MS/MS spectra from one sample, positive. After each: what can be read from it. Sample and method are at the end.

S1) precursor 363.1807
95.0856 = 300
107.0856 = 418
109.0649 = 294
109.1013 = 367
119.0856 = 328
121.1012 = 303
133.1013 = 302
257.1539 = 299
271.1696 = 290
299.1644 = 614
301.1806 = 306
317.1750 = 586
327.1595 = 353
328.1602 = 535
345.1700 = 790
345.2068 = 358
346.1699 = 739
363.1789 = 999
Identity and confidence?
C20H27O6+; most likely C20H26O6 as [M+H]+. No structure assigned. (p = 0.90). RT = 7.9 min.
Assigned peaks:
  363.1789: C20H27O6+ precursor
  345.1700: C20H25O5+ loss of H2O
  327.1595: C20H23O4+ loss of 2 H2O
  317.1750: C19H25O4+ loss of CH2O2
  301.1806: C19H25O3+ loss of CH2O3
  299.1644: C19H23O3+ loss of CH2O2 + H2O
  271.1696: C18H23O2+ loss of C2H4O4
  257.1539: C17H21O2+ loss of C3H6O4
  119.0856: C9H11+
  109.1013: C8H13+
  109.0649: C7H9O+
  107.0856: C8H11+
  95.0856: C7H11+

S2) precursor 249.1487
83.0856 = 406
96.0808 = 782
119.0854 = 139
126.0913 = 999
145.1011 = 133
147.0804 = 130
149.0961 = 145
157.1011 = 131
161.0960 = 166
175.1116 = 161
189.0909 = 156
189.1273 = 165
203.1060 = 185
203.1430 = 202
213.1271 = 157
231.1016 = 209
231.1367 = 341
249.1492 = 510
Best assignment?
Ion formula C15H21O3+; adduct and structure open. (p = 1.00). RT = 6.9 min.
Assigned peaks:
  249.1492: C15H21O3+ precursor
  213.1271: C15H17O+ loss of 2 H2O
  203.1430: C14H19O+ loss of CH2O2
  203.1060: C13H15O2+ loss of C2H6O
  189.1273: C13H17O+ loss of C2H4O2
  189.0909: C12H13O2+ loss of C3H8O
  175.1116: C12H15O+ loss of C3H6O2
  161.0960: C11H13O+ loss of C4H8O2
  157.1011: C12H13+ loss of C3H8O3
  149.0961: C10H13O+ loss of C5H8O2
  147.0804: C10H11O+ loss of C5H10O2
  145.1011: C11H13+ loss of C4H8O3
  119.0854: C9H11+ loss of C6H10O3
  83.0856: C6H11+ loss of C9H10O3

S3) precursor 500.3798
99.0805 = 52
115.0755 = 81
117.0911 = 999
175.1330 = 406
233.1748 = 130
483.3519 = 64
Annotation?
Likely PPG (8), CC(O)COC(C)COC(C)COC(C)COC(C)COC(C)COC(C)COC(C)CO (C24H50O9, [M+NH4]+). Likely class: Organooxygen compounds. (p = 0.75). RT = 7.7 min.
Candidates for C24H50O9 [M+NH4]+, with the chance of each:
  75% PPG (8), CC(O)COC(C)COC(C)COC(C)COC(C)COC(C)COC(C)COC(C)CO
  5% OCCCOCCCOCCCOCCCOCCCOCCCOCCCOCCCO
  4% CC(O)COC(C)COC(C)COC(C)COCC(C)OCC(C)OCC(C)OCC(C)O
  16% something else
Assigned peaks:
  483.3519: C24H51O9+ loss of NH3
  233.1748: C12H25O4+
  175.1330: C9H19O3+
  117.0911: C6H13O2+
  115.0755: C6H11O2+
  99.0805: C6H11O+

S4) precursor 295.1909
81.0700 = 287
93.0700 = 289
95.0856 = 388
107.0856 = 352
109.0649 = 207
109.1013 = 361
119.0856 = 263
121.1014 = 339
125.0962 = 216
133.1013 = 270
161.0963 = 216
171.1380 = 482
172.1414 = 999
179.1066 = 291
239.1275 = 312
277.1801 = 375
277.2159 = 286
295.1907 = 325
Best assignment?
Ion formula C17H27O4+; adduct and structure open. (p = 0.99). RT = 9.1 min.
Assigned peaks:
  295.1907: C17H27O4+ precursor
  277.1801: C17H25O3+ loss of H2O
  239.1275: C13H19O4+ loss of C4H8
  179.1066: C11H15O2+ loss of C6H12O2
  171.1380: C10H19O2+ loss of C7H8O2
  161.0963: C11H13O+ loss of C6H14O3
  125.0962: C8H13O+ loss of C9H14O3
  119.0856: C9H11+ loss of C8H16O4
  109.1013: C8H13+ loss of C9H14O4
  109.0649: C7H9O+ loss of C10H18O3
  107.0856: C8H11+ loss of C9H16O4
  95.0856: C7H11+
  93.0700: C7H9+
  81.0700: C6H9+

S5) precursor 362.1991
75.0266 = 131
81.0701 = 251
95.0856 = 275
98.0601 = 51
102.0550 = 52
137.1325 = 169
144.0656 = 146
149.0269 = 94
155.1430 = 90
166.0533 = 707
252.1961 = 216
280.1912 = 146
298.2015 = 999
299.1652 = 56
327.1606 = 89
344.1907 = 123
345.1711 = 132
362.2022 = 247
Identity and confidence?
Ion formula probably C17H32NO5S+. (p = 0.61). RT = 7.5 min.
Assigned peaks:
  362.2022: C17H32NO5S+ precursor
  298.2015: C16H28NO4+ loss of CH4OS
  280.1912: C16H26NO3+ loss of CH6O2S
  252.1961: C15H26NO2+ loss of C2H6O3S
  166.0533: C5H12NO3S+ loss of C12H20O2
  155.1430: C10H19O+
  149.0269: C5H9O3S+
  144.0656: C6H10NO3+
  137.1325: C10H17+
  102.0550: C4H8NO2+
  98.0601: C5H8NO+
  95.0856: C7H11+
  81.0701: C6H9+
  75.0266: C3H7S+

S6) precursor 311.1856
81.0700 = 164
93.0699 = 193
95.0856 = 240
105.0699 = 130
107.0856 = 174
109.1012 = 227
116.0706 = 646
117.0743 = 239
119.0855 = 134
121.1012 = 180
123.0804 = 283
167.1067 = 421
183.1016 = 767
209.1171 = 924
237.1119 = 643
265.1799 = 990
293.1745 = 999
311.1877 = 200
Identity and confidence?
C17H27O5+; most likely C17H26O5 as [M+H]+. No structure assigned. (p = 0.77). RT = 8.5 min.
Assigned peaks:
  311.1877: C17H27O5+ precursor
  293.1745: C17H25O4+ loss of H2O
  265.1799: C16H25O3+ loss of CH2O2
  237.1119: C13H17O4+ loss of C4H10O
  209.1171: C12H17O3+ loss of C5H10O2
  183.1016: C10H15O3+ loss of C7H12O2
  167.1067: C10H15O2+ loss of C7H12O3
  119.0855: C9H11+ loss of C8H16O5
  109.1012: C8H13+
  107.0856: C8H11+
  105.0699: C8H9+
  95.0856: C7H11+
  93.0699: C7H9+
  81.0700: C6H9+

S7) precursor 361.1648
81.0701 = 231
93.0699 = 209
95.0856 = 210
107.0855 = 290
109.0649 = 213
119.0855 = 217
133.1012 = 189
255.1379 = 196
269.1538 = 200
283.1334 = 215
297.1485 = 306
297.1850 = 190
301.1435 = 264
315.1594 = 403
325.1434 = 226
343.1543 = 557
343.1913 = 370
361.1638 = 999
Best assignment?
C20H25O6+; most likely C20H24O6 as [M+H]+. No structure assigned. (p = 0.76). RT = 7.1 min.
Assigned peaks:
  361.1638: C20H25O6+ precursor
  343.1543: C20H23O5+ loss of H2O
  325.1434: C20H21O4+ loss of 2 H2O
  315.1594: C19H23O4+ loss of CH2O2
  301.1435: C18H21O4+ loss of C2H4O2
  297.1485: C19H21O3+ loss of CH2O2 + H2O
  283.1334: C18H19O3+ loss of C2H6O3
  269.1538: C18H21O2+ loss of C2H4O4
  255.1379: C17H19O2+ loss of C3H6O4
  119.0855: C9H11+
  109.0649: C7H9O+
  107.0855: C8H11+
  95.0856: C7H11+
  93.0699: C7H9+
  81.0701: C6H9+

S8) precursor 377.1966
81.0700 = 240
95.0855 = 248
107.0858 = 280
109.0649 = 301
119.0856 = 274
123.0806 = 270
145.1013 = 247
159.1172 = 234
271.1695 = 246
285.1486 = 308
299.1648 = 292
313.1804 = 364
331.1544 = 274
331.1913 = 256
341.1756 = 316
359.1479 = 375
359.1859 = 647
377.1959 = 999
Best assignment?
C21H29O6+; most likely C21H28O6 as [M+H]+. No structure assigned. (p = 0.89). RT = 7.2 min.
Assigned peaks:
  377.1959: C21H29O6+ precursor
  359.1859: C21H27O5+ loss of H2O
  341.1756: C21H25O4+ loss of 2 H2O
  331.1913: C20H27O4+ loss of CH2O2
  331.1544: C19H23O5+ loss of C2H6O
  313.1804: C20H25O3+ loss of CH2O2 + H2O
  299.1648: C19H23O3+ loss of C2H6O3
  285.1486: C18H21O3+ loss of C3H8O3
  271.1695: C18H23O2+ loss of C3H6O4
  159.1172: C12H15+
  145.1013: C11H13+
  119.0856: C9H11+
  109.0649: C7H9O+
  107.0858: C8H11+
  95.0855: C7H11+
  81.0700: C6H9+

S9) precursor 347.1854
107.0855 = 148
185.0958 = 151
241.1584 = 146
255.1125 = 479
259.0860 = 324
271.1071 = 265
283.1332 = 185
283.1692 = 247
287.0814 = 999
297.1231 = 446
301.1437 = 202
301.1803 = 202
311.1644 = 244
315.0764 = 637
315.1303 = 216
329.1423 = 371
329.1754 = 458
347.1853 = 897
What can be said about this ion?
Ion formula probably C20H27O5+. (p = 0.82). RT = 7.0 min.
Assigned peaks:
  347.1853: C20H27O5+ precursor
  329.1754: C20H25O4+ loss of H2O
  311.1644: C20H23O3+ loss of 2 H2O
  301.1803: C19H25O3+ loss of CH2O2
  301.1437: C18H21O4+ loss of C2H6O
  283.1692: C19H23O2+ loss of CH2O2 + H2O
  283.1332: C18H19O3+ loss of C2H8O2
  241.1584: C17H21O+ loss of C3H6O4
  185.0958: C13H13O+ loss of C7H14O4
  107.0855: C8H11+

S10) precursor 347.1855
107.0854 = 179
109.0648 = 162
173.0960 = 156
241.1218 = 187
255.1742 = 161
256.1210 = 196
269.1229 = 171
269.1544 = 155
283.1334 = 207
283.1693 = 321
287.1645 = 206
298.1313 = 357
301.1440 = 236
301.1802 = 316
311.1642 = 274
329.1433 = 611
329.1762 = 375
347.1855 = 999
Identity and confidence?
Ion formula C20H27O5+; adduct and structure open. (p = 0.99). RT = 6.9 min.
Assigned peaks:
  347.1855: C20H27O5+ precursor
  311.1642: C20H23O3+ loss of 2 H2O
  301.1802: C19H25O3+ loss of CH2O2
  301.1440: C18H21O4+ loss of C2H6O
  287.1645: C18H23O3+ loss of C2H4O2
  283.1693: C19H23O2+ loss of CH2O2 + H2O
  283.1334: C18H19O3+ loss of C2H8O2
  269.1544: C18H21O2+ loss of C2H6O3
  255.1742: C18H23O+ loss of C2H4O4
  241.1218: C16H17O2+ loss of C4H10O3
  173.0960: C12H13O+ loss of C8H14O4
  109.0648: C7H9O+
  107.0854: C8H11+

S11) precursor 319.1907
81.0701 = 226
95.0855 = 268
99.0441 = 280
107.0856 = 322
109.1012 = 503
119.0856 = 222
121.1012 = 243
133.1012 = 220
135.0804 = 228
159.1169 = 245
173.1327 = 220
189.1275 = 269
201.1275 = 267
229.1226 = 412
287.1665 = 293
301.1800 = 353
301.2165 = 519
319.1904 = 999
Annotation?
Ion formula C19H27O4+; adduct and structure open. (p = 1.00). RT = 8.8 min.
Assigned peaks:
  319.1904: C19H27O4+ precursor
  301.1800: C19H25O3+ loss of H2O
  229.1226: C15H17O2+ loss of C4H10O2
  201.1275: C14H17O+ loss of C5H10O3
  189.1275: C13H17O+ loss of C6H10O3
  173.1327: C13H17+ loss of C6H10O4
  159.1169: C12H15+ loss of C7H12O4
  119.0856: C9H11+
  109.1012: C8H13+
  107.0856: C8H11+
  99.0441: C5H7O2+
  95.0855: C7H11+
  81.0701: C6H9+

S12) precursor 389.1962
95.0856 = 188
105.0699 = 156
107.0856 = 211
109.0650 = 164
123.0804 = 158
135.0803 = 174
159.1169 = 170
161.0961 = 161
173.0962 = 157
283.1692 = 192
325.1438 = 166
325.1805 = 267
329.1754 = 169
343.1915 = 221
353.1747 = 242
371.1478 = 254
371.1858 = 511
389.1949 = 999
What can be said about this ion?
C22H29O6+; most likely C22H28O6 as [M+H]+. No structure assigned. (p = 0.85). RT = 7.3 min.
Candidates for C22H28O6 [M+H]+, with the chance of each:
  27% Quassin, COC1=CC(C)C2CC3OC(=O)CC4C(C)=C(OC)C(=O)C(C2(C)C1=O)C34C
  12% CC12CCC(=O)C=C1CCC1C2C(=O)CC2(C)C1CCC21OC(=O)C(O)C1O
  7% COC1=CC(C)C2CC3OC(=O)C=C4C(C)C5OCOC5C(C43C)C2(C)C1=O
  4% COC1=CC(C)C2CC3OC(=O)CC4C(C)=C(CO)C(=O)C(C2(C)C1=O)C34C
  50% something else
Assigned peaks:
  389.1949: C22H29O6+ precursor
  371.1858: C22H27O5+ loss of H2O
  353.1747: C22H25O4+ loss of 2 H2O
  343.1915: C21H27O4+ loss of CH2O2
  329.1754: C20H25O4+ loss of C2H4O2
  325.1805: C21H25O3+ loss of CH2O2 + H2O
  325.1438: C20H21O4+ loss of C2H8O2
  283.1692: C19H23O2+ loss of C3H6O4
  173.0962: C12H13O+
  161.0961: C11H13O+
  159.1169: C12H15+
  109.0650: C7H9O+
  107.0856: C8H11+
  105.0699: C8H9+
  95.0856: C7H11+

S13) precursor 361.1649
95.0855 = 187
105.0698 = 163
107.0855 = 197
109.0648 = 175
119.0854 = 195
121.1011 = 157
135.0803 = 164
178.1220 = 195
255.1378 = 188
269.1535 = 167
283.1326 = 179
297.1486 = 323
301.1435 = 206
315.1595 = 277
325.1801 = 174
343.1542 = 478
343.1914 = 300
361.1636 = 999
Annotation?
C20H25O6+; most likely C20H24O6 as [M+H]+. No structure assigned. (p = 0.80). RT = 7.0 min.
Assigned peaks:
  361.1636: C20H25O6+ precursor
  343.1542: C20H23O5+ loss of H2O
  315.1595: C19H23O4+ loss of CH2O2
  301.1435: C18H21O4+ loss of C2H4O2
  297.1486: C19H21O3+ loss of CH2O2 + H2O
  283.1326: C18H19O3+ loss of C2H6O3
  269.1535: C18H21O2+ loss of C2H4O4
  255.1378: C17H19O2+ loss of C3H6O4
  119.0854: C9H11+
  109.0648: C7H9O+
  107.0855: C8H11+
  105.0698: C8H9+
  95.0855: C7H11+

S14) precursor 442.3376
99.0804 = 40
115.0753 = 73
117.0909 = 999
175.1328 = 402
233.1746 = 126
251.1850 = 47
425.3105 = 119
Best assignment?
Likely PPG (7), CC(O)COC(C)COC(C)COC(C)COC(C)COC(C)COC(C)CO (C21H44O8, [M+NH4]+). Likely class: Organooxygen compounds. (p = 0.76). RT = 7.0 min.
Candidates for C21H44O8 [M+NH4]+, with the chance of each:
  76% PPG (7), CC(O)COC(C)COC(C)COC(C)COC(C)COC(C)COC(C)CO
  4% CC(O)COCC(C)OCC(C)OCC(C)OCC(C)OCC(C)OCC(C)O
  20% something else
Assigned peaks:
  425.3105: C21H45O8+ loss of NH3
  251.1850: C12H27O5+ loss of C9H21NO3
  233.1746: C12H25O4+
  175.1328: C9H19O3+
  117.0909: C6H13O2+
  115.0753: C6H11O2+
  99.0804: C6H11O+

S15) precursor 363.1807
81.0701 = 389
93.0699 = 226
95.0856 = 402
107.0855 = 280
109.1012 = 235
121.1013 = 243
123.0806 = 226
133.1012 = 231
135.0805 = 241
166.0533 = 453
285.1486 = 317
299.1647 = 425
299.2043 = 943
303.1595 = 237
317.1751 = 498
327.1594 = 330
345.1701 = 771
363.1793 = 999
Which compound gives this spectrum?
C20H27O6+; most likely C20H26O6 as [M+H]+. No structure assigned. (p = 0.92). RT = 7.4 min.
Assigned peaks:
  363.1793: C20H27O6+ precursor
  345.1701: C20H25O5+ loss of H2O
  327.1594: C20H23O4+ loss of 2 H2O
  317.1751: C19H25O4+ loss of CH2O2
  303.1595: C18H23O4+ loss of C2H4O2
  299.1647: C19H23O3+ loss of CH2O2 + H2O
  285.1486: C18H21O3+ loss of C2H6O3
  109.1012: C8H13+
  107.0855: C8H11+
  95.0856: C7H11+
  93.0699: C7H9+
  81.0701: C6H9+

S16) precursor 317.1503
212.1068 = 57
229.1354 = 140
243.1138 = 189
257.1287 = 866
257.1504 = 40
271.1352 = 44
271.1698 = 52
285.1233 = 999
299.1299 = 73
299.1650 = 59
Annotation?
C17H21N2O4+; most likely C17H20N2O4 as [M+H]+. No structure assigned. (p = 0.84). RT = 7.0 min.
Assigned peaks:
  285.1233: C16H17N2O3+ loss of CH4O
  257.1287: C15H17N2O2+ loss of C2H4O2
  212.1068: C14H14NO+ loss of C3H7NO3

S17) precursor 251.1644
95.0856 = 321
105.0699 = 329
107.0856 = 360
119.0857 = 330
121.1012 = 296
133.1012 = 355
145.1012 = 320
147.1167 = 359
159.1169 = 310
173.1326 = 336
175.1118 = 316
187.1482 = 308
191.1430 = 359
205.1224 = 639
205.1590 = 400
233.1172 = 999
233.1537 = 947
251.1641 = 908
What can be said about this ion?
C15H23O3+; most likely C15H22O3 as [M+H]+. No structure assigned. (p = 0.92). RT = 8.6 min.
Assigned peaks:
  251.1641: C15H23O3+ precursor
  233.1537: C15H21O2+ loss of H2O
  205.1590: C14H21O+ loss of CH2O2
  205.1224: C13H17O2+ loss of C2H6O
  191.1430: C13H19O+ loss of C2H4O2
  187.1482: C14H19+ loss of CH2O2 + H2O
  175.1118: C12H15O+ loss of C3H8O2
  173.1326: C13H17+ loss of C2H6O3
  159.1169: C12H15+ loss of C3H8O3
  147.1167: C11H15+ loss of C4H8O3
  145.1012: C11H13+ loss of C4H10O3
  119.0857: C9H11+ loss of C6H12O3
  107.0856: C8H11+ loss of C7H12O3
  105.0699: C8H9+ loss of C7H14O3
  95.0856: C7H11+ loss of C8H12O3

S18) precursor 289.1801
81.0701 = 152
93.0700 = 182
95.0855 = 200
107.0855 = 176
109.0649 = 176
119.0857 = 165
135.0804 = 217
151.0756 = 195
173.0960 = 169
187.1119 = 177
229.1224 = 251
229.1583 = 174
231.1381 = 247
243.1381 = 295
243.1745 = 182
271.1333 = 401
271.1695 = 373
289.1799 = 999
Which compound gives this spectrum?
Ion formula C18H25O3+; adduct and structure open. (p = 1.00). RT = 8.0 min.
Assigned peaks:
  289.1799: C18H25O3+ precursor
  271.1695: C18H23O2+ loss of H2O
  243.1745: C17H23O+ loss of CH2O2
  243.1381: C16H19O2+ loss of C2H6O
  231.1381: C15H19O2+ loss of C3H6O
  229.1583: C16H21O+ loss of C2H4O2
  229.1224: C15H17O2+ loss of C3H8O
  187.1119: C13H15O+ loss of C5H10O2
  173.0960: C12H13O+ loss of C6H12O2
  151.0756: C9H11O2+ loss of C9H14O
  119.0857: C9H11+ loss of C9H14O3
  109.0649: C7H9O+ loss of C11H16O2
  107.0855: C8H11+ loss of C10H14O3
  95.0855: C7H11+ loss of C11H14O3
  93.0700: C7H9+ loss of C11H16O3
  81.0701: C6H9+

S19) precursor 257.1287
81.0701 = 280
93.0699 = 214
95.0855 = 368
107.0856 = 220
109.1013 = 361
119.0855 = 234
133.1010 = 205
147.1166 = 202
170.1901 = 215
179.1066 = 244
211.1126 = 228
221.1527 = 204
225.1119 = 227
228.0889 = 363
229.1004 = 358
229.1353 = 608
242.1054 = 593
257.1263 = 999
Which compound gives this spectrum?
Precursor loses HCl to 221.1527. By mass alone: 147.1166 C11H15+, 119.0855 C9H11+, 109.1013 C8H13+, 107.0856 C8H11+, 95.0855 C7H11+, 93.0699 C7H9+, 81.0701 C6H9+. RT = 7.4 min

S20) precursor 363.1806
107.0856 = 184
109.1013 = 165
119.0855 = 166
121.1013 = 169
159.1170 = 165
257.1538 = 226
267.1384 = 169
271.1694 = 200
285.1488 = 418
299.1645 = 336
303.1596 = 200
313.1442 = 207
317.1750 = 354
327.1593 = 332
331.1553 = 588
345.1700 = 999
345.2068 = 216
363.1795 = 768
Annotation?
C20H27O6+; most likely C20H26O6 as [M+H]+. No structure assigned. (p = 0.72). RT = 7.3 min.
Assigned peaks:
  363.1795: C20H27O6+ precursor
  345.1700: C20H25O5+ loss of H2O
  327.1593: C20H23O4+ loss of 2 H2O
  317.1750: C19H25O4+ loss of CH2O2
  313.1442: C19H21O4+ loss of CH6O2
  303.1596: C18H23O4+ loss of C2H4O2
  299.1645: C19H23O3+ loss of CH2O2 + H2O
  285.1488: C18H21O3+ loss of C2H6O3
  271.1694: C18H23O2+ loss of C2H4O4
  267.1384: C18H19O2+ loss of C2H8O4
  257.1538: C17H21O2+ loss of C3H6O4
  159.1170: C12H15+
  119.0855: C9H11+
  109.1013: C8H13+
  107.0856: C8H11+

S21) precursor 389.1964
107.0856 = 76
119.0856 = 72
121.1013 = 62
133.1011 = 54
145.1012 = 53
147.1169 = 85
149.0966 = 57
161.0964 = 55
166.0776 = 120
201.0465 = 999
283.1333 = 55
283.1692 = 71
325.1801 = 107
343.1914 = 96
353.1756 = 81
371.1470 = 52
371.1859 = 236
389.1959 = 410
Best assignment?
C22H29O6+; most likely C22H28O6 as [M+H]+. No structure assigned. RT = 7.5 min

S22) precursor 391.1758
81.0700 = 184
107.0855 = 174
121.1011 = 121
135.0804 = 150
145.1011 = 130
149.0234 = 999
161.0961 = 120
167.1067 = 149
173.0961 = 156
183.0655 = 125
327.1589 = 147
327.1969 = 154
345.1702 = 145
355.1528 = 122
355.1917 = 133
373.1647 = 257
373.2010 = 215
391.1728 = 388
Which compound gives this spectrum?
[M+H]+ of C21H26O7; best candidate, uncertain: Salvinorin B, COC(=O)C1CC(O)C(=O)C2C1(C)CCC1C(=O)OC(c3ccoc3)CC12C. (p = 0.54). RT = 7.2 min.
Candidates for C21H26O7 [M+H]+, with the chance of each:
  54% Salvinorin B, COC(=O)C1CC(O)C(=O)C2C1(C)CCC1C(=O)OC(c3ccoc3)CC12C
  6% COC1=CC(O)C2CC3OC(=O)CC4C(C)=C(OC)C(=O)C(C2(C)C1=O)C34C
  3% COC1=C(C)C2C(O)C(=O)OC3CC4C(C)C=C(O)C(=O)C4(C)C(C1=O)C32C
  37% something else
Assigned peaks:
  391.1728: C21H27O7+ precursor
  373.1647: C21H25O6+ loss of H2O
  355.1528: C21H23O5+ loss of 2 H2O
  345.1702: C20H25O5+ loss of CH2O2
  327.1589: C20H23O4+ loss of CH2O2 + H2O
  183.0655: C9H11O4+
  173.0961: C12H13O+
  167.1067: C10H15O2+
  161.0961: C11H13O+
  149.0234: C8H5O3+
  145.1011: C11H13+
  107.0855: C8H11+
  81.0700: C6H9+

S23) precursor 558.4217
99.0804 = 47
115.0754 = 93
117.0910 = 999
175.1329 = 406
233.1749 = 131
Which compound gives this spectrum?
[M+NH4]+ of C27H56O10; best candidate, uncertain: PPG (9), CC(O)COC(C)COC(C)COC(C)COC(C)COC(C)COC(C)COC(C)COC(C)CO. Likely class: Organooxygen compounds. (p = 0.67). RT = 8.4 min.
Candidates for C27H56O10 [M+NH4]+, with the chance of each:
  67% PPG (9), CC(O)COC(C)COC(C)COC(C)COC(C)COC(C)COC(C)COC(C)COC(C)CO
  33% something else
Assigned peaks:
  233.1749: C12H25O4+
  175.1329: C9H19O3+
  117.0910: C6H13O2+
  115.0754: C6H11O2+
  99.0804: C6H11O+

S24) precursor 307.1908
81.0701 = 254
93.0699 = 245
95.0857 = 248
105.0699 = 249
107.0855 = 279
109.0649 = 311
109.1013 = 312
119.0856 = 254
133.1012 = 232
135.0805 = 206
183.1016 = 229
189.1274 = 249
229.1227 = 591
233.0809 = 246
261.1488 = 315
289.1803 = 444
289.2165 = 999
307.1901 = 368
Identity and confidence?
Ion formula C18H27O4+; adduct and structure open. (p = 1.00). RT = 8.9 min.
Assigned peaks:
  307.1901: C18H27O4+ precursor
  289.1803: C18H25O3+ loss of H2O
  261.1488: C16H21O3+ loss of C2H6O
  229.1227: C15H17O2+ loss of C3H10O2
  189.1274: C13H17O+ loss of C5H10O3
  183.1016: C10H15O3+ loss of C8H12O
  119.0856: C9H11+ loss of C9H16O4
  109.1013: C8H13+ loss of C10H14O4
  109.0649: C7H9O+ loss of C11H18O3
  107.0855: C8H11+
  105.0699: C8H9+
  95.0857: C7H11+
  93.0699: C7H9+
  81.0701: C6H9+

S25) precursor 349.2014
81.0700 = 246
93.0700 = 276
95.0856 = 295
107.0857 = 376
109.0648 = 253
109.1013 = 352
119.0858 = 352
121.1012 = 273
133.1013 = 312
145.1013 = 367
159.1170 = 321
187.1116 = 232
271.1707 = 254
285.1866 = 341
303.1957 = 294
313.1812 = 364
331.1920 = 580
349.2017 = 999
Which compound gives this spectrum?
C20H29O5+; most likely C20H28O5 as [M+H]+. No structure assigned. (p = 0.87). RT = 9.0 min.
Assigned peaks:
  349.2017: C20H29O5+ precursor
  303.1957: C19H27O3+ loss of CH2O2
  187.1116: C13H15O+ loss of C7H14O4
  159.1170: C12H15+ loss of C8H14O5
  145.1013: C11H13+
  119.0858: C9H11+
  109.1013: C8H13+
  109.0648: C7H9O+
  107.0857: C8H11+
  95.0856: C7H11+
  93.0700: C7H9+
  81.0700: C6H9+

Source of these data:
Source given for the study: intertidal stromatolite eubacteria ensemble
Acquired on: Q Exactive
Preparation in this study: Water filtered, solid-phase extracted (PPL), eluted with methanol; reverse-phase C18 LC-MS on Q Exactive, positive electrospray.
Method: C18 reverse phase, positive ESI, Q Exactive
Setting: stromatolite barrage pool
Site: S5
Material: pool water (dissolved organic matter)
Dataset: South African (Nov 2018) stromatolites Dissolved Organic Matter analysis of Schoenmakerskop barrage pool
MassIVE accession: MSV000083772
